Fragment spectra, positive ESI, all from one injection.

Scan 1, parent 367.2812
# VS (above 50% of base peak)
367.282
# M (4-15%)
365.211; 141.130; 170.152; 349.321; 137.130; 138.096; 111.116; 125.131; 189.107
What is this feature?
Best ion formula, uncertain: C20H40NaO4+. A better scan would help confirm this. tR 7.6 min.

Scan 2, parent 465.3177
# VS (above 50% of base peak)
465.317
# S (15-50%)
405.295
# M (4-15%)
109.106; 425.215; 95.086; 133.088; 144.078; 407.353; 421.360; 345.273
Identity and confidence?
Best ion formula, uncertain: C25H46NaO6+. A better scan would help confirm this. tR 7.6 min.

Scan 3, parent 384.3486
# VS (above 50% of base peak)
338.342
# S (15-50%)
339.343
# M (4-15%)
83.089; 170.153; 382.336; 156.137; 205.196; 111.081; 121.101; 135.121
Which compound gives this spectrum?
Tentatively 4-hydroxy-1-octadecylpyrrolidine-2-carboxylic acid, CCCCCCCCCCCCCCCCCCN1CC(O)CC1C(=O)O or a related isomer (C23H45NO3, [M+H]+). Estimated probability 0.58. tR 7.7 min.
Structure candidates for C23H45NO3 [M+H]+, most likely first: 0.15 4-hydroxy-1-octadecylpyrrolidine-2-carboxylic acid, CCCCCCCCCCCCCCCCCCN1CC(O)CC1C(=O)O; 0.85 not listed
Peak formulas, by exact mass: 338.342 = C22H44NO+ (CH2O2 lost); 170.153 = C10H20NO+; 156.137 = C9H18NO+; 121.101 = C9H13+; 111.081 = C7H11O+

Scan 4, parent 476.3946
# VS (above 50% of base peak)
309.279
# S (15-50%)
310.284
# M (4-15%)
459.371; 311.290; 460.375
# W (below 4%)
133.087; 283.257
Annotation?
Composition C26H54NO6+; not identified further. Much of the strong signal is not assigned to this ion. tR 7.7 min.

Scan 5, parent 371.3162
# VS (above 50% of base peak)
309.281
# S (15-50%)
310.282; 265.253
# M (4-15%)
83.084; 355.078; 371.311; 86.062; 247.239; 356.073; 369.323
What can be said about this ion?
Best ion formula, uncertain: C22H43O4+. tR 7.7 min.

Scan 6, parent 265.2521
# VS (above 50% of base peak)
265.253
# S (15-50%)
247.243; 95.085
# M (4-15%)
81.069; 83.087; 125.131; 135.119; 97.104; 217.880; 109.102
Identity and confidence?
Composition C18H33O+; not identified further. A better scan would help confirm this. tR 7.8 min.

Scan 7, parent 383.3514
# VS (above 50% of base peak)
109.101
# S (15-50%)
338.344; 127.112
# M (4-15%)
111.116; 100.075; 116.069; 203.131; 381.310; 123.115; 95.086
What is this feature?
C24H47O3+; most likely C24H46O3 as [M+H]+. No structure assigned. Estimated probability 0.79. tR 7.8 min.
Peak formulas, by exact mass: 127.112 = C8H15O+; 111.116 = C8H15+; 109.101 = C8H13+; 95.086 = C7H11+

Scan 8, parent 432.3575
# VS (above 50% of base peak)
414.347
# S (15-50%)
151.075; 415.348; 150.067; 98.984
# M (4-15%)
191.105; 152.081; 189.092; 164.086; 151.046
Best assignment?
Best ion formula, uncertain: C26H46N3O2+. A better scan would help confirm this. Estimated probability 0.74. tR 7.8 min.
Peak formulas, by exact mass: 414.347 = C26H44N3O+ (H2O lost); 191.105 = C12H15O2+; 151.075 = C9H11O2+; 150.067 = C9H10O2+•

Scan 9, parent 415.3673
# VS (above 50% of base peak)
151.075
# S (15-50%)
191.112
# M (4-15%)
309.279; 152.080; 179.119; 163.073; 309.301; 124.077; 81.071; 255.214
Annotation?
No formula scored well. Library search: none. tR 7.8 min.

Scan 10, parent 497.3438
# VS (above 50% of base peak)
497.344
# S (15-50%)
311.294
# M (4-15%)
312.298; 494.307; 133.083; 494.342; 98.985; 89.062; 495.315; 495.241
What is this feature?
Best ion formula, uncertain: C28H49O7+. A better scan would help confirm this. tR 7.8 min.

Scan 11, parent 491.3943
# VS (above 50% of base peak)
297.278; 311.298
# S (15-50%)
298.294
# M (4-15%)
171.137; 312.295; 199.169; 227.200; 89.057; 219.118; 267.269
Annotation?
Best ion formula, uncertain: C27H55O7+. Estimated probability 0.58. tR 7.8 min.
Structure candidates for C27H54O7 [M+H]+, most likely first: 0.10 2-[2,3-bis(2-hydroxyethoxy)propoxy]ethyl octadecanoate, CCCCCCCCCCCCCCCCCC(=O)OCCOCC(COCCO)OCCO; 0.03 CCCCCCCCCCCC(=O)OCCOCCOCCOCCOCCOCC(C)CC; 0.87 not listed
Peak formulas, by exact mass: 297.278 = C19H37O2+; 227.200 = C14H27O2+; 199.169 = C12H23O2+; 171.137 = C10H19O2+

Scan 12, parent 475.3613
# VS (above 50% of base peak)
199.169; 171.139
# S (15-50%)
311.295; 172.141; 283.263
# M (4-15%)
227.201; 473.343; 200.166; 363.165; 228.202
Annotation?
Best ion formula, uncertain: C26H51O7+. Estimated probability 0.56. tR 7.8 min.
Structure candidates for C26H50O7 [M+H]+, most likely first: 0.07 2-[2-[2-(2-octanoyloxyethoxy)ethoxy]ethoxy]ethyl decanoate, CCCCCCCCCC(=O)OCCOCCOCCOCCOC(=O)CCCCCCC; 0.05 CCCCCCCCCC(=O)OCCOCCOCCOCCOC(=O)C(CC)CCCC; 0.88 not listed
Peak formulas, by exact mass: 311.295 = C20H39O2+; 283.263 = C18H35O2+; 227.201 = C14H27O2+; 199.169 = C12H23O2+

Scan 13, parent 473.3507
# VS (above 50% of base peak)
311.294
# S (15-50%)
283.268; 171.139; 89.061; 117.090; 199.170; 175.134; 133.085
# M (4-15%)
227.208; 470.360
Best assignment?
Best ion formula, uncertain: C26H49O7+. A better scan would help confirm this. tR 7.9 min.

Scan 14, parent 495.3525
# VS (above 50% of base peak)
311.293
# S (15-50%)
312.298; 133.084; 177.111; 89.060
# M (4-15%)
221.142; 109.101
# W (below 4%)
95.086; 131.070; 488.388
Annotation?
Best ion formula, uncertain: C24H52N2O6P+. A better scan would help confirm this. Estimated probability 0.72. tR 7.9 min.
Peak formulas, by exact mass: 311.293 = C20H39O2+; 109.101 = C8H13+

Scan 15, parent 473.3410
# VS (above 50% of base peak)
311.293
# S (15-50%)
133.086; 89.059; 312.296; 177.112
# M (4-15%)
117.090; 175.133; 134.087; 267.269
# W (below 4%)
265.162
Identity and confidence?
Small ions: 133.086 C6H13O3+, 89.059 C4H9O2+. No formula scored well. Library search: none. tR 7.9 min.

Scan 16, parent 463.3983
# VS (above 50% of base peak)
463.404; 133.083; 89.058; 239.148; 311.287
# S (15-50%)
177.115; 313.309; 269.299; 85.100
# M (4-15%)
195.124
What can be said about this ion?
Small ions: 85.100 C6H13+. No formula scored well. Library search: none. tR 7.9 min.

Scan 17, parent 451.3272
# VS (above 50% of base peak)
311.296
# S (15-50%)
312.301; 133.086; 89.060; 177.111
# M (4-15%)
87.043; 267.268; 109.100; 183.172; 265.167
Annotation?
Small ions: 133.086 C6H13O3+, 89.060 C4H9O2+, 87.043 C4H7O2+. No formula scored well. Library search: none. tR 7.9 min.

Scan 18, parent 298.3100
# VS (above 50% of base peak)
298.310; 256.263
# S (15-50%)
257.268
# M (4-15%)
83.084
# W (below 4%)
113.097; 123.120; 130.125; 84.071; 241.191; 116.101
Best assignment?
C19H40NO+; most likely C19H39NO as [M+H]+. No structure assigned. A better scan would help confirm this. Estimated probability 0.74. tR 7.9 min.
Structure candidates for C19H39NO [M+H]+, most likely first: 0.08 Hexadecanoic acid propylamide, CCCCCCCCCCCCCCCC(=O)NCCC; 0.05 Palmitoylisopropylamide, CCCCCCCCCCCCCCCC(=O)NC(C)C; 0.87 not listed
Peak formulas, by exact mass: 298.310 = precursor; 256.263 = C16H34NO+ (C3H6 lost)

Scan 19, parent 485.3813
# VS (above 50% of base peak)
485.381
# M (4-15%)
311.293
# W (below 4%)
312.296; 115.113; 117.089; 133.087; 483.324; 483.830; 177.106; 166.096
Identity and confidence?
Best ion formula, uncertain: C28H53O6+. A better scan would help confirm this. tR 7.9 min.

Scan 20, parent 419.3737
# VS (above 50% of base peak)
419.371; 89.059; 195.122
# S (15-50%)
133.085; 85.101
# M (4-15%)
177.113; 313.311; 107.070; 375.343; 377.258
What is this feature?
[M+H]+ of C24H50O5; probably 2-[2-[2-(2-hexadecoxyethoxy)ethoxy]ethoxy]ethanol, CCCCCCCCCCCCCCCCOCCOCCOCCOCCO or a near isomer. Estimated probability 0.72. tR 7.9 min.
Structure candidates for C24H50O5 [M+H]+, most likely first: 0.72 2-[2-[2-(2-hexadecoxyethoxy)ethoxy]ethoxy]ethanol, CCCCCCCCCCCCCCCCOCCOCCOCCOCCO; 0.28 not listed
Peak formulas, by exact mass: 419.371 = precursor; 375.343 = C22H47O4+ (C2H4O lost); 313.311 = C20H41O2+; 195.122 = C8H19O5+; 107.070 = C4H11O3+; 85.101 = C6H13+

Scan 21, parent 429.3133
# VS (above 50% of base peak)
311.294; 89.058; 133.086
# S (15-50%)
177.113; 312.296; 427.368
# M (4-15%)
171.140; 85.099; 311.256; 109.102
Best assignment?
Small ions: 133.086 C6H13O3+, 109.102 C8H13+, 89.058 C4H9O2+. No formula scored well. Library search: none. tR 7.9 min.

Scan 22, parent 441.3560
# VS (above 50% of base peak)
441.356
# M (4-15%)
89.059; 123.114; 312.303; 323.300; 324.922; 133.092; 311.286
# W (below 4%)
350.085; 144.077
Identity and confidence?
Best ion formula, uncertain: C26H49O5+. A better scan would help confirm this. tR 7.9 min.

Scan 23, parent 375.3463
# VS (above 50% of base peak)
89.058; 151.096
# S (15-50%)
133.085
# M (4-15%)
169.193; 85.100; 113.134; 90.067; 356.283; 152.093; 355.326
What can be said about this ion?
Best ion formula, uncertain: C22H47O4+. A better scan would help confirm this. tR 8.0 min.

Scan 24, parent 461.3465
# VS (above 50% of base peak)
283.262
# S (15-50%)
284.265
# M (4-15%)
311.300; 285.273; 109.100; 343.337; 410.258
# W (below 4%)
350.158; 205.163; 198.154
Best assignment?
Best ion formula, uncertain: C25H49O7+. A better scan would help confirm this. Estimated probability 0.71. tR 8.0 min.
Peak formulas, by exact mass: 283.262 = C18H35O2+; 109.100 = C8H13+

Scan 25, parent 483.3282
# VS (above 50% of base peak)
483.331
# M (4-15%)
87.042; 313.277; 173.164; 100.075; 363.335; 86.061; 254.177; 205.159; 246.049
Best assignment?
Best ion formula, uncertain: C25H48NaO7+. This ion alone may not settle the call. tR 8.0 min.

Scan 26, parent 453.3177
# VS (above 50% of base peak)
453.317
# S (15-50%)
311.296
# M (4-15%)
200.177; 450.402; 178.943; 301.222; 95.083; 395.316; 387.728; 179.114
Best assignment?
Best ion formula, uncertain: C24H46NaO6+. A better scan would help confirm this. tR 8.0 min.

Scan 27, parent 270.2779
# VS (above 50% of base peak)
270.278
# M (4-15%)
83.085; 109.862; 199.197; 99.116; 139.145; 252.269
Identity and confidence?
Best ion formula, uncertain: C17H36NO+. tR 8.0 min.

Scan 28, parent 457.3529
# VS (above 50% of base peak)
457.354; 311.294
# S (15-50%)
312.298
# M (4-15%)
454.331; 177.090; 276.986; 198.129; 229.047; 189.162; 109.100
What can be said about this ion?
Neutral losses: C6H10O4 to 311.294. No formula scored well. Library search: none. tR 8.1 min.

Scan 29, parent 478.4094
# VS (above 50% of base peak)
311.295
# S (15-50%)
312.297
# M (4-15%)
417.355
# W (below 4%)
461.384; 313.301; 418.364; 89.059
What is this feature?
Composition C26H56NO6+; not identified further. Much of the strong signal is not assigned to this ion. tR 8.2 min.

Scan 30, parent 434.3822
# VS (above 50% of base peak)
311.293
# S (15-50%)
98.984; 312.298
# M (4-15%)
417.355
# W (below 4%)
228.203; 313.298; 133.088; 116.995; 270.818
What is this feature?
Composition C24H52NO5+; not identified further. Much of the strong signal is not assigned to this ion. tR 8.2 min.

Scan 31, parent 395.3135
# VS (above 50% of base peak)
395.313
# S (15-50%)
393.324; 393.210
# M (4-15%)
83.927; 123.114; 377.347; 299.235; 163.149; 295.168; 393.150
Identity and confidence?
Best ion formula, uncertain: C24H43O4+. A better scan would help confirm this. tR 8.2 min.

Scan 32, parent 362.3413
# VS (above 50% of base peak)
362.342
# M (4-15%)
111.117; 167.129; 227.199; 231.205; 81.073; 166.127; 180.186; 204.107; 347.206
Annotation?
Composition C24H44NO+; not identified further. A better scan would help confirm this. tR 8.2 min.

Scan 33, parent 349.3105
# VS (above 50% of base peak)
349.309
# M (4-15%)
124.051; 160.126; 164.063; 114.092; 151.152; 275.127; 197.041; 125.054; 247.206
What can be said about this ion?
Best ion formula, uncertain: C23H41O2+. tR 8.2 min.

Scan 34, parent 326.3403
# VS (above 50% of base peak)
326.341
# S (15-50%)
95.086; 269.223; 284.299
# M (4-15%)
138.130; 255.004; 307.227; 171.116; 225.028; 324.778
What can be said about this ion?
Best ion formula, uncertain: C21H44NO+. A better scan would help confirm this. tR 8.3 min.

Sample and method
Species: Homo sapiens
Instrument: maXis
Study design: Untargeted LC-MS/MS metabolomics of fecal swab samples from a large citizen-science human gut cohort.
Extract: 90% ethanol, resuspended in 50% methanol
Material: feces
Clinical group: unhealthy (not otherwise specified)
Project: AmericanGut3K dataset
Tags: Fecal
MassIVE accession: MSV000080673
